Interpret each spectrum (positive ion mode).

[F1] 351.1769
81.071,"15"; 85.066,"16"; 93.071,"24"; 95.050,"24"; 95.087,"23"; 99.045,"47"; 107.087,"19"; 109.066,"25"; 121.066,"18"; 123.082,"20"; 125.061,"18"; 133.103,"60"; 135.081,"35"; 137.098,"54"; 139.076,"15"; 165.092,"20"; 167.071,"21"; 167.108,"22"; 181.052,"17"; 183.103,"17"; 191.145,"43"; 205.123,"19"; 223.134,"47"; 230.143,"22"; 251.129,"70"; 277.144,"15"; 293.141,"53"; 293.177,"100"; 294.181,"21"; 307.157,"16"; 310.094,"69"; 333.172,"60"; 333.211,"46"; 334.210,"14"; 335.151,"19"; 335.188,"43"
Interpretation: By mass alone: 165.092 C10H13O2+, 135.081 C9H11O+, 121.066 C8H9O+, 109.066 C7H9O+. No confident formula. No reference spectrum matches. Eluted at 2.7 min.

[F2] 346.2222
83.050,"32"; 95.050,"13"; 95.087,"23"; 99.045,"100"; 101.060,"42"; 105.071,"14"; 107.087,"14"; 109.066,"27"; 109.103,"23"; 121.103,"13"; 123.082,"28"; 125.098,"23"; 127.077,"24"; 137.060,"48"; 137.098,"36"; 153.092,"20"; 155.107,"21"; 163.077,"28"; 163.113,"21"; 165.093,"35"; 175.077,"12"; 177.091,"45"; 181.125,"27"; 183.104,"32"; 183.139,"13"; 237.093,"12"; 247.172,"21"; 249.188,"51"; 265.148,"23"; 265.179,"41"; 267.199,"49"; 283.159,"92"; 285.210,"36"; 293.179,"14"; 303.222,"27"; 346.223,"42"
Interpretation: Ion formula C17H32NO6+; adduct and structure open. Eluted at 2.8 min.

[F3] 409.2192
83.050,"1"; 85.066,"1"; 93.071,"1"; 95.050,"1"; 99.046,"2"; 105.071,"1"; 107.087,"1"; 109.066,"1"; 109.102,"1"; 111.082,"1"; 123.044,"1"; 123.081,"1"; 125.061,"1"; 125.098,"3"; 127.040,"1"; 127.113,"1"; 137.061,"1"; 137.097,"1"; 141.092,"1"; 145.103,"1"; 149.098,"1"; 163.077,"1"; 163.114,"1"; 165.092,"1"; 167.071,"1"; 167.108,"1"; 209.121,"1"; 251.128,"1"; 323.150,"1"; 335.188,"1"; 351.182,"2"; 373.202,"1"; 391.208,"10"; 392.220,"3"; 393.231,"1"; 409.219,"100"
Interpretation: Best ion formula, uncertain: C20H34NaO7+. (p = 0.83). Eluted at 2.8 min.
Assigned peaks: 83.050 C5H7O+ | 85.066 C5H9O+ | 109.066 C7H9O+ | 109.102 C8H13+ | 111.082 C7H11O+ | 123.044 C7H7O2+ | 137.061 C8H9O2+ | 137.097 C9H13O+ | 167.071 C9H11O3+ | 251.128 C14H19O4+ | 391.208 C20H32NaO6+ (loss of H2O) | 409.219 C20H34NaO7+ precursor

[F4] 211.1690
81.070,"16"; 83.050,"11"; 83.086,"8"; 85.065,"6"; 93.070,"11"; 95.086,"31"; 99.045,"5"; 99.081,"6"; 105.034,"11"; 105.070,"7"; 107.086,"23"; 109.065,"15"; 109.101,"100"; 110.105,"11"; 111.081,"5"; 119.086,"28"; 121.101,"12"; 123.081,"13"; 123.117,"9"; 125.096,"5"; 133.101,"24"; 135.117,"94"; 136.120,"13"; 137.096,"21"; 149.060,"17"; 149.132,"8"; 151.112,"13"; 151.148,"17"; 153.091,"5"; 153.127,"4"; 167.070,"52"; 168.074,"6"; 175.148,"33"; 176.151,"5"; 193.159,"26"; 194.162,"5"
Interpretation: C13H23O2+; most likely C13H22O2 as [M+H]+. No structure assigned. (p = 0.82). Eluted at 2.7 min.
Assigned peaks: 81.070 C6H9+ | 83.050 C5H7O+ | 83.086 C6H11+ | 85.065 C5H9O+ | 93.070 C7H9+ | 95.086 C7H11+ | 99.045 C5H7O2+ | 99.081 C6H11O+ | 105.070 C8H9+ | 107.086 C8H11+ | 109.065 C7H9O+ | 109.101 C8H13+ | 111.081 C7H11O+ | 121.101 C9H13+ (loss of C4H10O2) | 123.117 C9H15+ (loss of C4H8O2) | 133.101 C10H13+ (loss of C3H10O2) | 135.117 C10H15+ (loss of C3H8O2) | 137.096 C9H13O+ (loss of C4H10O) | 149.132 C11H17+ (loss of C2H6O2) | 151.112 C10H15O+ (loss of C3H8O) | 151.148 C11H19+ (loss of C2H4O2) | 153.091 C9H13O2+ (loss of C4H10) | 153.127 C10H17O+ (loss of C3H6O) | 175.148 C13H19+ (loss of 2 H2O) | 193.159 C13H21O+ (loss of H2O)

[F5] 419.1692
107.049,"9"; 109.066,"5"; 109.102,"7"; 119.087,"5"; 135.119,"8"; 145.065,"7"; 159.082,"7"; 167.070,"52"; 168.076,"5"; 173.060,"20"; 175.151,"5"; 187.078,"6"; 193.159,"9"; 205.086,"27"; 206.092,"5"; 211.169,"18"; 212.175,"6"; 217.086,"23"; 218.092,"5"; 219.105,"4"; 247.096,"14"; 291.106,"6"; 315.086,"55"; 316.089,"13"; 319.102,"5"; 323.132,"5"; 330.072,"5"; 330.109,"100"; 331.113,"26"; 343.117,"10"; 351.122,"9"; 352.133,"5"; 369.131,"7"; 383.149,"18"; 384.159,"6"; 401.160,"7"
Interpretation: Likely syringaresinol, COc1cc(C2OCC3C(c4cc(OC)c(O)c(OC)c4)OCC23)cc(OC)c1O or a close isomer (C22H26O8, [M+H]+). (p = 0.78). Eluted at 2.8 min.
Assigned peaks: 107.049 C7H7O+ | 109.102 C8H13+ | 145.065 C10H9O+ | 167.070 C9H11O3+ | 173.060 C11H9O2+ | 193.159 C13H21O+ | 205.086 C12H13O3+ | 217.086 C13H13O3+ | 247.096 C14H15O4+ | 291.106 C12H19O8+ | 315.086 C17H15O6+ | 330.109 C18H18O6+• | 343.117 C19H19O6+ (loss of C3H8O2) | 351.122 C21H19O5+ (loss of CH8O3) | 383.149 C22H23O6+ (loss of 2 H2O) | 401.160 C22H25O7+ (loss of H2O)
Possible structures for C22H26O8 [M+H]+ (probability): 0.44 syringaresinol, COc1cc(C2OCC3C(c4cc(OC)c(O)c(OC)c4)OCC23)cc(OC)c1O | 0.56 other

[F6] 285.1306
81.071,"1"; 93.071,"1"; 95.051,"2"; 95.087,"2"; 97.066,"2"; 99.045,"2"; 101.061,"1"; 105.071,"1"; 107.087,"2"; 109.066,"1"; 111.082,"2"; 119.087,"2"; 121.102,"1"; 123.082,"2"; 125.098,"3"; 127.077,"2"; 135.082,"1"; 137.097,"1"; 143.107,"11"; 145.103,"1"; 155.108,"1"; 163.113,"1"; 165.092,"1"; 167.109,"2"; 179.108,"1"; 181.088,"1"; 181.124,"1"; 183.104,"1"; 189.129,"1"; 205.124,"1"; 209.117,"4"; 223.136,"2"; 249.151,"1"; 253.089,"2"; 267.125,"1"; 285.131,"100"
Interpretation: Ion formula C12H22NaO6+; adduct and structure open. This ion alone may not settle the call. Eluted at 2.7 min.

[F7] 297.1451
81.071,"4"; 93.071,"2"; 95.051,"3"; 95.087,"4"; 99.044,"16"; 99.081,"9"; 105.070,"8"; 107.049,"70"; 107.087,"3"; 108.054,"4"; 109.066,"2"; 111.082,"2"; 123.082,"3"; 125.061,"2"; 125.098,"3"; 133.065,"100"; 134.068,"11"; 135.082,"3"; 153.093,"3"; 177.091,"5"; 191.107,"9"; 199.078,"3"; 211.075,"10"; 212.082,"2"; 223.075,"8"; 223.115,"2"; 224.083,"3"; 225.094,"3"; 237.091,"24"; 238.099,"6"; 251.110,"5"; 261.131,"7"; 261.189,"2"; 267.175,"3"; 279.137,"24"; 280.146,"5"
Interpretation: By mass alone: 107.049 C7H7O+, 105.070 C8H9+, 99.081 C6H11O+, 99.044 C5H7O2+. Ranked ion formulas (unconfirmed): C14H21N2O5+ 0.28; C17H22NaO3+ 0.09. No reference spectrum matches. Eluted at 2.9 min.

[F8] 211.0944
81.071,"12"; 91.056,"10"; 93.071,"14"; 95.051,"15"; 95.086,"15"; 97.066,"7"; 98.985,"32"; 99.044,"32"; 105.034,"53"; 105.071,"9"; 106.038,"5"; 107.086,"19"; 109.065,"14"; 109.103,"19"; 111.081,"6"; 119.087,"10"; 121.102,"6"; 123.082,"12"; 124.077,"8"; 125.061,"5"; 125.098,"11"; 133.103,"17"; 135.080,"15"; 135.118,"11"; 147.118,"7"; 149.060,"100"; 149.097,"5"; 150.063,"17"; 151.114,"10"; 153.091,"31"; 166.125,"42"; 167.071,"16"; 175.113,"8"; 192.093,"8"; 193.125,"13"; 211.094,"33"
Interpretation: Best ion formula, uncertain: C9H16NaO4+. This ion alone may not settle the call. Eluted at 2.9 min.

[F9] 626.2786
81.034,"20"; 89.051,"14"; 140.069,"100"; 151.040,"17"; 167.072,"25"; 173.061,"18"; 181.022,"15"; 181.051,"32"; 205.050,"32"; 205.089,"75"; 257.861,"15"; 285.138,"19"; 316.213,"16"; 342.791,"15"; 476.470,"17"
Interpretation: Ion formula C30H44NO13+; adduct and structure open. This scan alone may not settle the call. Eluted at 2.7 min.

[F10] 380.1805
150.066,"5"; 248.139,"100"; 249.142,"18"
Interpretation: [M+H]+ of C18H25N3O6, probably CCCCCC(=O)Cc1cnc2ccn(C3OC(CO)C(O)C3O)c(=O)n12. Likely class: Pyrimidine nucleosides. (p = 0.76). Eluted at 2.7 min.
Assigned peaks: 150.066 C7H8N3O+ | 248.139 C13H18N3O2+ from *n1ccc2ncc(CC(=O)CCCCC)n2c1=O
Possible structures for C18H25N3O6 [M+H]+ (probability): 0.76 CCCCCC(=O)Cc1cnc2ccn(C3OC(CO)C(O)C3O)c(=O)n12 | 0.24 other

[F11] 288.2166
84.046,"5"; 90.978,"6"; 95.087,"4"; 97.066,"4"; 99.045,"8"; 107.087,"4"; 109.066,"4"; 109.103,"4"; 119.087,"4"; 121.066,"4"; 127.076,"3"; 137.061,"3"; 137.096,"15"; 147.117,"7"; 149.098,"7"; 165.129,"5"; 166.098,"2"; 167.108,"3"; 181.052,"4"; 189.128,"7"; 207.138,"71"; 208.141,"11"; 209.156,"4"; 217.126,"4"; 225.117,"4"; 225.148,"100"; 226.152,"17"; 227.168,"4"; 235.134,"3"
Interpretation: Best ion formula, uncertain: C15H30NO4+. This scan alone may not settle the call. (p = 0.87). Eluted at 2.8 min.
Assigned peaks: 99.045 C5H7O2+ | 137.096 C9H13O+ | 147.117 C11H15+ | 189.128 C13H17O+ (loss of C2H13NO3) | 207.138 C13H19O2+ (loss of C2H11NO2) | 225.148 C13H21O3+ (loss of C2H9NO)

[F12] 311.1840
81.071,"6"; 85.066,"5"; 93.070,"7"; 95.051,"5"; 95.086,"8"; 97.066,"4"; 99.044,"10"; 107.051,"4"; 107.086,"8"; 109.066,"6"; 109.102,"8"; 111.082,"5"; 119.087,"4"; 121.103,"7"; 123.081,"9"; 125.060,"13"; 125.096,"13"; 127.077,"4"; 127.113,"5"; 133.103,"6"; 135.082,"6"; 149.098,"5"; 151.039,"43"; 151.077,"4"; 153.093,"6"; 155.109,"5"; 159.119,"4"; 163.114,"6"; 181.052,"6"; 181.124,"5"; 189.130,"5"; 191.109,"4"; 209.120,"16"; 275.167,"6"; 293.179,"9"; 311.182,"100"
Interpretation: By mass alone: 125.060 C7H9O2+, 109.102 C8H13+, 107.086 C8H11+, 99.044 C5H7O2+, 95.086 C7H11+, 93.070 C7H9+. No confident formula. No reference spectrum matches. Eluted at 2.9 min.

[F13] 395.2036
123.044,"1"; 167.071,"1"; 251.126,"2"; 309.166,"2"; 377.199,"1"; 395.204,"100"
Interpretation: Best ion formula, uncertain: C19H32NaO7+. (p = 0.72). Eluted at 2.7 min.
Assigned peaks: 123.044 C7H7O2+ | 167.071 C9H11O3+ | 251.126 C12H20NaO4+ | 309.166 C15H26NaO5+ (loss of C4H6O2) | 395.204 C19H32NaO7+ precursor

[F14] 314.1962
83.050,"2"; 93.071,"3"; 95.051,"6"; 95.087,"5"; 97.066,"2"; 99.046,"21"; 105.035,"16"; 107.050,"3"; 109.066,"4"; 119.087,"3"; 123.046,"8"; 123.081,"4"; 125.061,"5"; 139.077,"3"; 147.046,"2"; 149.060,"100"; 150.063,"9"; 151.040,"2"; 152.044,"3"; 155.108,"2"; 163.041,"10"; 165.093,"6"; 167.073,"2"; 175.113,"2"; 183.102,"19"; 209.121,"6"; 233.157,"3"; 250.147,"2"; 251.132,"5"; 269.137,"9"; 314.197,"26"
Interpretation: C16H28NO5+; most likely C16H24O5 as [M+NH4]+. No structure assigned. This scan alone may not settle the call. (p = 0.72). Eluted at 2.7 min.
Assigned peaks: 149.060 C9H9O2+ | 183.102 C10H15O3+ | 314.197 C16H28NO5+ precursor

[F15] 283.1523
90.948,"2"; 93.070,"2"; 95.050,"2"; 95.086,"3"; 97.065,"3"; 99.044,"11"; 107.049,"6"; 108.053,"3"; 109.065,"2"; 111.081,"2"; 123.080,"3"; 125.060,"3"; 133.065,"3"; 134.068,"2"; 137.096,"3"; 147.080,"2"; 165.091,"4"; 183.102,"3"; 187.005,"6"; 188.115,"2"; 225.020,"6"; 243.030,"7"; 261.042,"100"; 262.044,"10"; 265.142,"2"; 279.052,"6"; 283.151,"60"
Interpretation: By mass alone: 107.049 C7H7O+, 99.044 C5H7O2+. No confident formula. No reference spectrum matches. Eluted at 2.8 min.

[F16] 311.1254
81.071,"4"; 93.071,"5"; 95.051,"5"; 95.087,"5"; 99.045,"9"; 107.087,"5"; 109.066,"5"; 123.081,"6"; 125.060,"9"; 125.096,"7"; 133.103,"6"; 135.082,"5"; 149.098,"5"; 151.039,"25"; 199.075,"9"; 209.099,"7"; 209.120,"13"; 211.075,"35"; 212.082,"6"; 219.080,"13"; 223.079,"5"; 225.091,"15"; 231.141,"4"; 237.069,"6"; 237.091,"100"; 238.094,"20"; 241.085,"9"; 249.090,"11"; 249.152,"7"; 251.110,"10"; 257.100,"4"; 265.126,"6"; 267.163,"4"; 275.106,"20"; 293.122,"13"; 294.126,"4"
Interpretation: Mass differences fit 2 H2O to 275.106. By mass alone: 125.060 C7H9O2+, 99.045 C5H7O2+. No confident formula. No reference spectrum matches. Eluted at 2.8 min.

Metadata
Source given for the study: drinking fountain
MS platform: Q Exactive
Preparation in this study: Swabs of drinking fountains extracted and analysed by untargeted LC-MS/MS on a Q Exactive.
Material: drinking fountain swab
Setting: public drinking fountain
Title: Wide MS Course Human Habitat Group 5
